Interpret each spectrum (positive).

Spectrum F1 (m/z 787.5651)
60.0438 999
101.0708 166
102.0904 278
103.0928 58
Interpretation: Fragments with one fitting formula: 101.0708 C4H9N2O+, 60.0438 C2H6NO+. tR 9.3 min.

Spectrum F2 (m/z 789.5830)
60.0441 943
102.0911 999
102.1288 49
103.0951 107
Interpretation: Fragments with one fitting formula: 102.0911 C5H12NO+, 60.0441 C2H6NO+. tR 9.3 min.

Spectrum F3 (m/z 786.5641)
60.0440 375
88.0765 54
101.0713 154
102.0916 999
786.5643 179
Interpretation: Fragments with one fitting formula: 102.0916 C5H12NO+, 101.0713 C4H9N2O+, 60.0440 C2H6NO+. tR 9.3 min.

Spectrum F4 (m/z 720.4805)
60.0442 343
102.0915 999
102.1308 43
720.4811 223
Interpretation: Fragments with one fitting formula: 102.0915 C5H12NO+, 60.0442 C2H6NO+. Ranked ion formulas (unconfirmed): C37H71NO10P+ (69% of fragment height); C39H66N3O9+ (69% of fragment height). tR 9.3 min.

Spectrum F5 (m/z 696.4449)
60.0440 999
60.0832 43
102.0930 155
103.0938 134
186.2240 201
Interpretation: Fragments with one fitting formula: 60.0440 C2H6NO+. Ranked ion formulas (unconfirmed): C34H67NO11P+ (43% of fragment height). tR 9.3 min.

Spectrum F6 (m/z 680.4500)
60.0446 468 C2H6NO+
102.0909 999 C5H12NO+
579.8691 44
680.4496 161 C34H67NO10P+ (precursor)
Interpretation: Tentatively the lipid PS 28:0 (C34H66NO10P, [M+H]+). A better scan would help confirm this. Confidence 0.65. tR 9.4 min.

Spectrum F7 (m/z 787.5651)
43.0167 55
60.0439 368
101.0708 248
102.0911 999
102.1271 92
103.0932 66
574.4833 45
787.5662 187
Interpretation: Fragments with one fitting formula: 102.1271 C6H16N+, 102.0911 C5H12NO+, 101.0708 C4H9N2O+, 60.0439 C2H6NO+. tR 9.4 min.

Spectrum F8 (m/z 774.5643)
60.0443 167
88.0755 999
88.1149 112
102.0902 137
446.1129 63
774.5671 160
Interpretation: Fragments with one fitting formula: 88.0755 C4H10NO+, 60.0443 C2H6NO+. tR 9.4 min.

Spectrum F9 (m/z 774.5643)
43.0171 128 C2H3O+
60.0442 661 C2H6NO+
88.0758 999 C4H10NO+
356.7235 91
733.4982 52
Interpretation: Tentatively the lipid PS 36:0 (C42H82NO10P, [M+H-H2O]+). Confidence 0.58. tR 9.4 min.

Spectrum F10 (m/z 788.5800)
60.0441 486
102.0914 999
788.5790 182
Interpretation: Fragments with one fitting formula: 102.0914 C5H12NO+, 60.0441 C2H6NO+. tR 9.4 min.

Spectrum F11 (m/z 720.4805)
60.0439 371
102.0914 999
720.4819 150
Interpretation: Fragments with one fitting formula: 102.0914 C5H12NO+, 60.0439 C2H6NO+. Ranked ion formulas (unconfirmed): C39H66N3O9+ (72% of fragment height). tR 9.4 min.

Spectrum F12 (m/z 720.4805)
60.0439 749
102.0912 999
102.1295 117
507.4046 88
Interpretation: Fragments with one fitting formula: 102.0912 C5H12NO+, 60.0439 C2H6NO+. tR 9.4 min.

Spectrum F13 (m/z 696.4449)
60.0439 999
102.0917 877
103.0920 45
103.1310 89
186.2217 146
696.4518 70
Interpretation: Fragments with one fitting formula: 102.0917 C5H12NO+, 60.0439 C2H6NO+. Ranked ion formulas (unconfirmed): C39H63NNaO8+ (67% of fragment height). tR 9.4 min.

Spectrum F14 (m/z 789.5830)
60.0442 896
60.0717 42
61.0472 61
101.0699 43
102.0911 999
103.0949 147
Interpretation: Fragments with one fitting formula: 102.0911 C5H12NO+, 60.0442 C2H6NO+. tR 9.4 min.

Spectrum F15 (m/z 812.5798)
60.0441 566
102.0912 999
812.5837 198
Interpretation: Fragments with one fitting formula: 102.0912 C5H12NO+, 60.0441 C2H6NO+. tR 9.4 min.

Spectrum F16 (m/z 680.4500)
60.0441 681 C2H6NO+
101.0720 137
102.0915 999 C5H12NO+
551.4992 60
Interpretation: Tentatively the lipid PS 28:0 (C34H66NO10P, [M+H]+). A better scan would help confirm this. Confidence 0.66. tR 9.5 min.

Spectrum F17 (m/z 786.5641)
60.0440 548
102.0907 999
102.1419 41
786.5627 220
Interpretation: Fragments with one fitting formula: 102.0907 C5H12NO+, 60.0440 C2H6NO+. tR 9.5 min.

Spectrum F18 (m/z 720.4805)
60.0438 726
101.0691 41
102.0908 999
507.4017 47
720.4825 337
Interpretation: Fragments with one fitting formula: 102.0908 C5H12NO+, 60.0438 C2H6NO+. tR 9.5 min.

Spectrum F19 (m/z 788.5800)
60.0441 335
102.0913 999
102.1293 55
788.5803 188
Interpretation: Fragments with one fitting formula: 102.0913 C5H12NO+, 60.0441 C2H6NO+. tR 9.5 min.

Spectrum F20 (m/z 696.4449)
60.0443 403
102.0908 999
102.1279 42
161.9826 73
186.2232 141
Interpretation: Fragments with one fitting formula: 102.0908 C5H12NO+, 60.0443 C2H6NO+. tR 9.5 min.

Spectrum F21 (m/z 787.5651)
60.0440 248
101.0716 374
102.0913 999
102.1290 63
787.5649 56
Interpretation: Fragments with one fitting formula: 102.0913 C5H12NO+, 60.0440 C2H6NO+. tR 9.5 min.

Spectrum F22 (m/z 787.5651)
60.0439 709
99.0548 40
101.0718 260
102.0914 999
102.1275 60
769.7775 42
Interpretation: Fragments with one fitting formula: 102.1275 C6H16N+, 102.0914 C5H12NO+, 60.0439 C2H6NO+. tR 9.5 min.

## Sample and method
Organism or sample type: Thapsia garganica
Preparation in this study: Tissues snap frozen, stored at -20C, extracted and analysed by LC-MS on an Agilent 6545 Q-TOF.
Dataset: Thapsia Chemical Defense
Repository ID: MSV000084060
